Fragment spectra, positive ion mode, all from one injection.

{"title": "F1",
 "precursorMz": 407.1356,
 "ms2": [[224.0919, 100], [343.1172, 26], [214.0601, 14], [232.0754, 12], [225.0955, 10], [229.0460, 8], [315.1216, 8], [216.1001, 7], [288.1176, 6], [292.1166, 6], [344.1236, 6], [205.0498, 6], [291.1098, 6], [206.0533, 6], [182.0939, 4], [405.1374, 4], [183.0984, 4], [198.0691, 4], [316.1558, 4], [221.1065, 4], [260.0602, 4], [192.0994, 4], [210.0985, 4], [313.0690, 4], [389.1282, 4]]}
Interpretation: Tentative formulas, best first: C18H23N4O5S+, score 0.11. Losses from the precursor: CH2O2 + H2O to 343.1172. Retention time: 279 s.

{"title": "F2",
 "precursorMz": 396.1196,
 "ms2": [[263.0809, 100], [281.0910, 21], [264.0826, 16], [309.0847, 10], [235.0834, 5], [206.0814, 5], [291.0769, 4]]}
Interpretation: C20H18N3O6+; most likely C20H17N3O6 as [M+H]+. No structure assigned. Confidence 0.90. Retention time: 280 s.
Ranked candidates for C20H17N3O6 [M+H]+: O=C(NC(CO)C(=O)O)c1cc2c([nH]c3ccccc32)c(-c2ccc(CO)o2)n1 (in silico): 0.20; none of these: 0.80
Peak formulas, by exact mass: m/z 309.0847 C17H13N2O4+ (C3H5NO2 lost); m/z 281.0910 C16H13N2O3+; m/z 263.0809 C16H11N2O2+; m/z 235.0834 C15H11N2O+

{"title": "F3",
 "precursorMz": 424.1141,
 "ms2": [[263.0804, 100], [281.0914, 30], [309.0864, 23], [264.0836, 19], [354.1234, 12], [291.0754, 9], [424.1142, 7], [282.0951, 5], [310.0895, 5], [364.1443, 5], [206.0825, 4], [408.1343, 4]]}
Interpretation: C21H18N3O7+; most likely C21H17N3O7 as [M+H]+. No structure assigned. Confidence 0.84. Retention time: 283 s.
Ranked candidates for C21H17N3O7 [M+H]+: O=C(O)CC(NC(=O)c1cc2c([nH]c3ccccc32)c(-c2ccc(CO)o2)n1)C(=O)O (in silico): 0.17; none of these: 0.83
Peak formulas, by exact mass: m/z 424.1142 precursor; m/z 291.0754 C17H11N2O3+; m/z 281.0914 C16H13N2O3+; m/z 263.0804 C16H11N2O2+

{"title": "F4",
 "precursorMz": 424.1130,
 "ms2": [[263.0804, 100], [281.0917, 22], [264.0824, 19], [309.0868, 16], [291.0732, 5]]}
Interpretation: C21H18N3O7+; most likely C21H17N3O7 as [M+H]+. No structure assigned. Confidence 0.84. Retention time: 287 s.
Ranked candidates for C21H17N3O7 [M+H]+: O=C(O)CC(NC(=O)c1cc2c([nH]c3ccccc32)c(-c2ccc(CO)o2)n1)C(=O)O (in silico): 0.17; none of these: 0.83
Peak formulas, by exact mass: m/z 309.0868 C20H11N3O+•; m/z 291.0732 C17H11N2O3+; m/z 263.0804 C16H11N2O2+

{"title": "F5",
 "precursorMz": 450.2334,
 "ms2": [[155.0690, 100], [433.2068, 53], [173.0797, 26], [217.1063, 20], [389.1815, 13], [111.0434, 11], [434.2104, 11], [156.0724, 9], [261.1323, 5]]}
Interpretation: [M+NH4]+ of C20H32O10, probably 1,4,7,14,17,20-hexaoxacyclohexacosane-8,13,21,26-tetrone, O=C1CCCCC(=O)OCCOCCOC(=O)CCCCC(=O)OCCOCCO1. Class: Carboxylic acids and derivatives. Confidence 0.74. Retention time: 308 s.
Ranked candidates for C20H32O10 [M+NH4]+: 1,4,7,14,17,20-hexaoxacyclohexacosane-8,13,21,26-tetrone, O=C1CCCCC(=O)OCCOCCOC(=O)CCCCC(=O)OCCOCCO1: 0.74; none of these: 0.26
Peak formulas, by exact mass: m/z 261.1323 C12H21O6+; m/z 217.1063 C10H17O5+; m/z 173.0797 C8H13O4+; m/z 155.0690 C8H11O3+; m/z 111.0434 C6H7O2+

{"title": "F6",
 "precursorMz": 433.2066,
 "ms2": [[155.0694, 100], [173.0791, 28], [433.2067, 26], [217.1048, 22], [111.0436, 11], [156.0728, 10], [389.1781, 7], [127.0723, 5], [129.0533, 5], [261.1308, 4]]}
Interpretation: Tentatively 1,4,7,14,17,20-hexaoxacyclohexacosane-8,13,21,26-tetrone, O=C1CCCCC(=O)OCCOCCOC(=O)CCCCC(=O)OCCOCCO1 (C20H32O10, [M+H]+). Class: Carboxylic acids and derivatives. Confidence 0.66. Retention time: 308 s.
Ranked candidates for C20H32O10 [M+H]+: 1,4,7,14,17,20-hexaoxacyclohexacosane-8,13,21,26-tetrone, O=C1CCCCC(=O)OCCOCCOC(=O)CCCCC(=O)OCCOCCO1: 0.66; none of these: 0.34
Peak formulas, by exact mass: m/z 433.2067 precursor; m/z 389.1781 C18H29O9+ (C2H4O lost); m/z 261.1308 C12H21O6+; m/z 217.1048 C10H17O5+; m/z 173.0791 C8H13O4+; m/z 155.0694 C8H11O3+; m/z 129.0533 C6H9O3+; m/z 111.0436 C6H7O2+

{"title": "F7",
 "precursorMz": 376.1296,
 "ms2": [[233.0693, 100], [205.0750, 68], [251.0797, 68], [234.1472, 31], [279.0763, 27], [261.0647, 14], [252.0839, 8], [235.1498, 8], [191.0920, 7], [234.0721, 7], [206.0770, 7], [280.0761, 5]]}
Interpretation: Tentative composition C21H18N3O4+. Confidence 0.60. Retention time: 331 s.
Ranked candidates for C21H17N3O4 [M+H]+: O=C(O)C1CCCN1C(=O)c1cc2c([nH]c3ccccc32)c(-c2ccoc2)n1 (in silico): 0.14; none of these: 0.86
Peak formulas, by exact mass: m/z 261.0647 C16H9N2O2+; m/z 251.0797 C15H11N2O2+; m/z 233.0693 C15H9N2O+; m/z 205.0750 C14H9N2+

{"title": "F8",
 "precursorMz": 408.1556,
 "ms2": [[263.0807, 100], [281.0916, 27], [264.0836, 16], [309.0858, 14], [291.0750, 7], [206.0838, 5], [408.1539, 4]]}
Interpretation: C22H22N3O5+; most likely C22H21N3O5 as [M+H]+. No structure assigned. A better scan would help confirm this. Confidence 0.87. Retention time: 339 s.
Ranked candidates for C22H21N3O5 [M+H]+: CC(C)C(NC(=O)c1cc2c([nH]c3ccccc32)c(-c2ccc(CO)o2)n1)C(=O)O (in silico): 0.21; none of these: 0.79
Peak formulas, by exact mass: m/z 408.1539 precursor; m/z 309.0858 C17H13N2O4+ (C5H9NO lost); m/z 291.0750 C17H11N2O3+; m/z 281.0916 C16H13N2O3+; m/z 263.0807 C16H11N2O2+

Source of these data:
Source given for the study: food metagenome
MS platform: maXis
Study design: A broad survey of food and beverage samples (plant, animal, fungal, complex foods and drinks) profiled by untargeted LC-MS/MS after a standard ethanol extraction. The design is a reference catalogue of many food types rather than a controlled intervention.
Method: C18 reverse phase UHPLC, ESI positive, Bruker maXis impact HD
Material: Soy_sauce
Extract: ethanol-water (9:1)
Setting: liquid
Food category: food_source_plant
Data set: GFOP - Food - Beverage - Data set 1
Keywords: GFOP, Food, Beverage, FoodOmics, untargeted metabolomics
